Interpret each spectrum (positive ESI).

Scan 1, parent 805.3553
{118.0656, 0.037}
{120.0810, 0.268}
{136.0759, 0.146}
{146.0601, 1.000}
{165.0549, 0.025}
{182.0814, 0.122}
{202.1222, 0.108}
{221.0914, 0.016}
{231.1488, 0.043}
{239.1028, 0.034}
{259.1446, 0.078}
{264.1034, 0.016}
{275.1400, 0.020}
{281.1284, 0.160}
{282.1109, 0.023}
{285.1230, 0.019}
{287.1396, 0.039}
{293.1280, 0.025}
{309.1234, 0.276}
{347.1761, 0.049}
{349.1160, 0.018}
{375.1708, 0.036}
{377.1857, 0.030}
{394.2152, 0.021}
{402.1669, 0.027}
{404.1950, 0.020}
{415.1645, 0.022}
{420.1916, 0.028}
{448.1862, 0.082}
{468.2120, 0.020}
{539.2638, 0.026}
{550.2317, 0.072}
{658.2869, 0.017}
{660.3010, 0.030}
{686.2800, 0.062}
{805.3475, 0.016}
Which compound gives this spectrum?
Low-mass fragments fit 136.0759 C8H10NO+, 120.0810 C8H10N+. Commonly read as 120.0810 (phenylalanine immonium), though other structures fit. Elutes at 5.0 min.

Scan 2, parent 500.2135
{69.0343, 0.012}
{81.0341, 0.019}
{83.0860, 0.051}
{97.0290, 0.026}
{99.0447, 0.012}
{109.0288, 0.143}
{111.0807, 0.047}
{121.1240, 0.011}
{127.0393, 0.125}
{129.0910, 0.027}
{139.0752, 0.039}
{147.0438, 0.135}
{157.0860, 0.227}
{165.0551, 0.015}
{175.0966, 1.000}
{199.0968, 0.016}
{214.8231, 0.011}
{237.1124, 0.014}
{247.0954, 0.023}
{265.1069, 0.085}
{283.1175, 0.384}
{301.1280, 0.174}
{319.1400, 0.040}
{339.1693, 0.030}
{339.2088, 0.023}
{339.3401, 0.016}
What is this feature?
Candidate ion formulas, none certain: C23H34NO11+ (score 0.60, explains 90%). The first would be C23H30O11 as [M+NH4]+. Assuming C23H34NO11+: fragment formulas: 301.1280 C14H21O7+, 283.1175 C14H19O6+, 265.1069 C14H17O5+, 175.0966 C8H15O4+, 157.0860 C8H13O3+, 147.0438 C9H7O2+, 127.0393 C6H7O3+, 111.0807 C7H11O+, 109.0288 C6H5O2+, 83.0860 C6H11+. Elutes at 5.2 min.

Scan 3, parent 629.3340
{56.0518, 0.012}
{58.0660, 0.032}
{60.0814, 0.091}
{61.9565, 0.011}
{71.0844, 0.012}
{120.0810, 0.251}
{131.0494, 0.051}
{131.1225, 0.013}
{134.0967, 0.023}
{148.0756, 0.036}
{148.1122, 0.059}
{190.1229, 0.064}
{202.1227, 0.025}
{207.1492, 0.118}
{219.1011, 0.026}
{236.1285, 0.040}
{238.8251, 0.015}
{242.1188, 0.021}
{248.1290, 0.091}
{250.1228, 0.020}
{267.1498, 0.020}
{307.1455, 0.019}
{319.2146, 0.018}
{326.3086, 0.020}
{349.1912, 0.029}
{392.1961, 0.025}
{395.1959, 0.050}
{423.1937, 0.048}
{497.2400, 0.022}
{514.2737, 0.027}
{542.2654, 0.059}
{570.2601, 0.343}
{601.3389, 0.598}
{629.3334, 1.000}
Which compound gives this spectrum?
Ion formula probably C36H45N4O6+. Elutes at 5.2 min.
Peak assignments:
  m/z 58.0660 C3H8N+
  m/z 60.0814 C3H10N+
  m/z 120.0810 C8H10N+
  m/z 131.0494 C9H7O+
  m/z 148.0756 C9H10NO+
  m/z 148.1122 C10H14N+
  m/z 190.1229 C12H16NO+
  m/z 202.1227 C13H16NO+
  m/z 207.1492 C12H19N2O+
  m/z 219.1011 C13H15O3+
  m/z 236.1285 C13H18NO3+
  m/z 248.1290 C14H18NO3+
  m/z 349.1912 C22H25N2O2+
  m/z 392.1961 C23H26N3O3+
  m/z 395.1959 C23H27N2O4+
  m/z 542.2654 C32H36N3O5+
  m/z 570.2601 C33H36N3O6+
  m/z 601.3389 C35H45N4O5+
  m/z 629.3334 precursor

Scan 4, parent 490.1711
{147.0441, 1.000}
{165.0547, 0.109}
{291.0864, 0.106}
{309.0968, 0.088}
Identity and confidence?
[M+NH4]+ of C24H24O10; a weak lead is O=C(C=Cc1ccc(O)cc1)OC1OC(CO)C(OC(=O)C=Cc2ccc(O)cc2)C(O)C1O or something close to it. Likely class: Cinnamic acids and derivatives. Elutes at 5.3 min.
Peak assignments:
  m/z 147.0441 C9H7O2+
  m/z 165.0547 C9H9O3+
  m/z 291.0864 C15H15O6+
  m/z 309.0968 C15H17O7+
Candidates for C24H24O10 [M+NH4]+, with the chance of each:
  O=C(C=Cc1ccc(O)cc1)OCC1OC(OC(=O)C=Cc2ccc(O)cc2)C(O)C(O)C1O 13%
  O=C(C=Cc1ccc(O)cc1)OC1OC(CO)C(OC(=O)C=Cc2ccc(O)cc2)C(O)C1O 7%
  something else 80%

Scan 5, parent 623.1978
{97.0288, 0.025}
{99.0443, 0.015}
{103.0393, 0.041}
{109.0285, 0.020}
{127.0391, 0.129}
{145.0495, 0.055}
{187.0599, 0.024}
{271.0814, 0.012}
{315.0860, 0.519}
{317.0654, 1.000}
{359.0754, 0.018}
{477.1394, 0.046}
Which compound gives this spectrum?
[M+H]+ of C29H34O15; a weak lead is COc1ccc(-c2cc(=O)c3c(O)c(OC)c(OC4OC(CO)C(O)C(O)C4OC4OC(C)C(O)C(O)C4O)cc3o2)cc1 or something close to it. Elutes at 5.1 min.
Peak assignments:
  m/z 103.0393 C4H7O3+
  m/z 127.0391 C6H7O3+
  m/z 145.0495 C6H9O4+
  m/z 315.0860 C17H15O6+
  m/z 317.0654 C16H13O7+
  m/z 477.1394 C23H25O11+

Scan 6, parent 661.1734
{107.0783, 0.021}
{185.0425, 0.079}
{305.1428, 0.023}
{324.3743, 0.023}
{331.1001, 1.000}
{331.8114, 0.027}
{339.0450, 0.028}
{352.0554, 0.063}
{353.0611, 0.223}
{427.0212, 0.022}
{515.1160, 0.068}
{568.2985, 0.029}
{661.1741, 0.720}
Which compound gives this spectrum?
Ion C29H34NaO16+, likely [M+Na]+ of C29H34O16; structure open. Elutes at 5.3 min.
Peak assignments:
  m/z 185.0425 C6H10NaO5+
  m/z 331.1001 C12H20NaO9+
  m/z 515.1160 C23H24NaO12+
  m/z 661.1741 precursor
Candidates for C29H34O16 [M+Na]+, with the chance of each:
  Ombuoside, COc1cc(O)c2c(=O)c(OC3OC(COC4OC(C)C(O)C(O)C4O)C(O)C(O)C3O)c(-c3ccc(OC)c(O)c3)oc2c1 13%
  Rhamnazin 3-rutinoside, COc1cc(O)c2c(=O)c(OC3OC(COC4OC(C)C(O)C(O)C4O)C(O)C(O)C3O)c(-c3ccc(O)c(OC)c3)oc2c1 7%
  something else 80%

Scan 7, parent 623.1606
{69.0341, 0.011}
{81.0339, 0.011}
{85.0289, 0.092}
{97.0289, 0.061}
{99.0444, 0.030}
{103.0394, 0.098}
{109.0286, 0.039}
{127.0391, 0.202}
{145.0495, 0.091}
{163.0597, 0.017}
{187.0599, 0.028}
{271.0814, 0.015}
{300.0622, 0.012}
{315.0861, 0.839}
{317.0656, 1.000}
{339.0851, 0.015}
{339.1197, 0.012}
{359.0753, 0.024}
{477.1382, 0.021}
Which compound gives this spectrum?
[M+H]+ of C28H30O16; a weak lead is COc1cc(-c2oc3cc(O)cc(O)c3c(=O)c2OC2OC(COC(=O)CC(C)(O)CC(=O)O)C(O)C(O)C2O)ccc1O or something close to it. Elutes at 5.0 min.
Peak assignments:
  m/z 85.0289 C4H5O2+
  m/z 97.0289 C5H5O2+
  m/z 103.0394 C4H7O3+
  m/z 127.0391 C6H7O3+
  m/z 145.0495 C6H9O4+
  m/z 315.0861 C17H15O6+
  m/z 317.0656 C16H13O7+

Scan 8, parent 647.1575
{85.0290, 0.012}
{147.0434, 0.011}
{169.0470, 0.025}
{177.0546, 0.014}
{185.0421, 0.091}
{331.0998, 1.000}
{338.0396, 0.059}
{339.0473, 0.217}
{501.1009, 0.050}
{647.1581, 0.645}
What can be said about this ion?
Likely isorhamnetin-3-O-rutinoside, COc1cc(-c2oc3cc(O)cc(O)c3c(=O)c2OC2OC(COC3OC(C)C(O)C(O)C3O)C(O)C(O)C2O)ccc1O or a close isomer (C28H32O16, [M+Na]+). Likely class: Flavonoids. Elutes at 5.1 min.
Peak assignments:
  m/z 185.0421 C6H10NaO5+
  m/z 331.0998 C12H20NaO9+
  m/z 339.0473 C16H12NaO7+
  m/z 501.1009 C22H22NaO12+
  m/z 647.1581 precursor

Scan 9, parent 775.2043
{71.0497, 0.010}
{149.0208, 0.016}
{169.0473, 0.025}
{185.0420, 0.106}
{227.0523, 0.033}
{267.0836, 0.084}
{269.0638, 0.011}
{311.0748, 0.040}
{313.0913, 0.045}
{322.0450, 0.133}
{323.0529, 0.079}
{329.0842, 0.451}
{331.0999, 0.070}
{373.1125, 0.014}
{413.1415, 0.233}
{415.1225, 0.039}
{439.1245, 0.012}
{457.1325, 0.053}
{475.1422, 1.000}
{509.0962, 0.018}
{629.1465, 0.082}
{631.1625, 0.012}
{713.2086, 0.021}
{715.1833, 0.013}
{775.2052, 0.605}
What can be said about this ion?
[M+Na]+ of C34H40O19; a weak lead is Oxytroflavoside A, COc1cc(O)c2c(=O)c(OC3OC(COC(=O)CC(C)(O)CC(=O)O)C(O)C(O)C3OC3OC(C)C(O)C(O)C3O)c(-c3ccc(O)cc3)oc2c1 or something close to it. Likely class: Flavonoids. Elutes at 5.3 min.
Peak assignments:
  m/z 185.0420 C6H10NaO5+
  m/z 267.0836 C11H16NaO6+
  m/z 313.0913 C14H17O8+
  m/z 322.0450 C16H11NaO6+•
  m/z 323.0529 C16H12NaO6+
  m/z 329.0842 C12H18NaO9+
  m/z 331.0999 C12H20NaO9+
  m/z 413.1415 C17H26NaO10+
  m/z 457.1325 C18H26NaO12+
  m/z 475.1422 C18H28NaO13+
  m/z 629.1465 C28H30NaO15+
  m/z 775.2052 precursor
Candidates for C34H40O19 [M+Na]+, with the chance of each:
  COc1cc(O)c2c(=O)c(OC3OC(COC(=O)CC(C)(O)CC(=O)O)C(OC4OC(C)C(O)C(O)C4O)C(O)C3O)c(-c3ccc(O)cc3)oc2c1 15%
  Oxytroflavoside A, COc1cc(O)c2c(=O)c(OC3OC(COC(=O)CC(C)(O)CC(=O)O)C(O)C(O)C3OC3OC(C)C(O)C(O)C3O)c(-c3ccc(O)cc3)oc2c1 11%
  something else 74%

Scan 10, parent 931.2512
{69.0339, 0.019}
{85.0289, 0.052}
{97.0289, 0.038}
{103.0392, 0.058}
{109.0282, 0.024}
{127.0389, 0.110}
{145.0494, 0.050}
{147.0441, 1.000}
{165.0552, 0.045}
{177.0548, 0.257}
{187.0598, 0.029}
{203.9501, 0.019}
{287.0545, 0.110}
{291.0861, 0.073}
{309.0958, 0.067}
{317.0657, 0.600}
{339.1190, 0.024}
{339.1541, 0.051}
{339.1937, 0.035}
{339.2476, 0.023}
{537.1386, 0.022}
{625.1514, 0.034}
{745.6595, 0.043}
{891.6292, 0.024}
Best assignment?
Ion C43H47O23+, likely [M+H]+ of C43H46O23; structure open. Likely class: Flavonoids. Elutes at 4.9 min.
Peak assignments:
  m/z 85.0289 C4H5O2+
  m/z 103.0392 C4H7O3+
  m/z 127.0389 C6H7O3+
  m/z 145.0494 C6H9O4+
  m/z 147.0441 C9H7O2+
  m/z 165.0552 C9H9O3+
  m/z 177.0548 C10H9O3+
  m/z 287.0545 C15H11O6+
  m/z 291.0861 C15H15O6+
  m/z 317.0657 C16H13O7+

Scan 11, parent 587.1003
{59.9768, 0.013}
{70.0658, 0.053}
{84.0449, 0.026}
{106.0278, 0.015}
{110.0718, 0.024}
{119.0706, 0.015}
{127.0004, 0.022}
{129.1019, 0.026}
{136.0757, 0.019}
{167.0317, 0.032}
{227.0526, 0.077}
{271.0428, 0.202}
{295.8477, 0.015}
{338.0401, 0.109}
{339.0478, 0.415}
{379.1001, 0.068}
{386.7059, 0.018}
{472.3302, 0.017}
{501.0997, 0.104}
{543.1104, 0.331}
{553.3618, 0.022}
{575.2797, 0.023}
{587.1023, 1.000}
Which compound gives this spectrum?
Mass differences fit CO2 to 543.1104, C3H2O3 to 501.0997. Low-mass fragments fit 129.1019 C6H13N2O+, 110.0718 C5H8N3+, 84.0449 C4H6NO+. Elutes at 5.1 min.

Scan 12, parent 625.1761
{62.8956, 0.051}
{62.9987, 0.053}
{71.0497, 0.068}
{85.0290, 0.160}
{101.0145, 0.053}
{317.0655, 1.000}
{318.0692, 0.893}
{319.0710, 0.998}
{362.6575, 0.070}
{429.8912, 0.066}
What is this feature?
Ion formula C28H33O16+; adduct and structure open. Elutes at 5.1 min.

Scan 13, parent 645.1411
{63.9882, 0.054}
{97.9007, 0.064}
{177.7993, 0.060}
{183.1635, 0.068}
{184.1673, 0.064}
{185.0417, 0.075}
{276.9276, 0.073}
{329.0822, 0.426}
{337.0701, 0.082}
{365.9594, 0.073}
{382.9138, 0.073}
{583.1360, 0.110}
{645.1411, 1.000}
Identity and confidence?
Ion formula C28H30NaO16+; adduct and structure open. Another ion of the same compound would help confirm this. Elutes at 5.0 min.

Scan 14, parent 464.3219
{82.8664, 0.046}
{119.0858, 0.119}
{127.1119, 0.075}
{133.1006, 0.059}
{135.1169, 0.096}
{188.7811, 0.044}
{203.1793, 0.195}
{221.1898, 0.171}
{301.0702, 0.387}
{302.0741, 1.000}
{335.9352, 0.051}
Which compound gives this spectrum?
Low-mass fragments fit 135.1169 C10H15+, 127.1119 C8H15O+, 119.0858 C9H11+. Elutes at 4.9 min.

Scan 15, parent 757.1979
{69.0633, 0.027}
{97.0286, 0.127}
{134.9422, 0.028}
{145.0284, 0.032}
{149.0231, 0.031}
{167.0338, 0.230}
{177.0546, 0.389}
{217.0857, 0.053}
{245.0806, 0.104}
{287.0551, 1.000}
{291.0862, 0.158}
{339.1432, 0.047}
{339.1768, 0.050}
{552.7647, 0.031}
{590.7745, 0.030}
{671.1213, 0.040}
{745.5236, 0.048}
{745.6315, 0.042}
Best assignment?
[M+H]+ of C36H36O18; a weak lead is COc1cc(C=CC(=O)OCC2(O)COC(OC3C(Oc4cc(O)c5c(=O)cc(-c6ccc(O)c(O)c6)oc5c4)OC(CO)C(O)C3O)C2O)ccc1O or something close to it. Likely class: Flavonoids. Elutes at 5.2 min.
Peak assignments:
  m/z 97.0286 C5H5O2+
  m/z 167.0338 C8H7O4+
  m/z 177.0546 C10H9O3+
  m/z 217.0857 C13H13O3+
  m/z 245.0806 C14H13O4+
  m/z 287.0551 C15H11O6+
  m/z 291.0862 C15H15O6+
  m/z 339.1432 C17H23O7+
Candidates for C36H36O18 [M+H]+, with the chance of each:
  COc1cc(C=CC(=O)OCC2(O)COC(OC3C(Oc4cc(O)c5c(=O)cc(-c6ccc(O)c(O)c6)oc5c4)OC(CO)C(O)C3O)C2O)ccc1O 27%
  something else 73%

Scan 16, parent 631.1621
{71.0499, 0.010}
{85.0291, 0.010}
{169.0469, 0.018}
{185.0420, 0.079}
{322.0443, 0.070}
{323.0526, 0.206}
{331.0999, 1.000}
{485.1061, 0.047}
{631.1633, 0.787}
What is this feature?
Ion C28H32NaO15+, likely [M+Na]+ of C28H32O15; structure open. Elutes at 5.3 min.
Peak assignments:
  m/z 185.0420 C6H10NaO5+
  m/z 323.0526 C16H12NaO6+
  m/z 331.0999 C12H20NaO9+
  m/z 485.1061 C22H22NaO11+
  m/z 631.1633 precursor
Candidates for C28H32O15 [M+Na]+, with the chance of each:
  COc1ccc(-c2oc3cc(OC4OC(CO)C(O)C(O)C4OC4OC(C)C(O)C(O)C4O)cc(O)c3c(=O)c2O)cc1 10%
  something else 90%

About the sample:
Sample origin: Celosia argentea
Acquired on: Orbitrap Fusion
Preparation in this study: Methanolic extracts of plant tissue analysed on an Orbitrap Fusion mass spectrometer.
Study design: Methanolic extracts of three plant species known to produce the moroidin peptide were analysed by mass spectrometry. The design compares different species and tissues rather than treatments.
Extract: methanol
Method: Orbitrap Fusion
Material: flower
Dataset: Moroidin producing plant extracts
Tags: moroidin
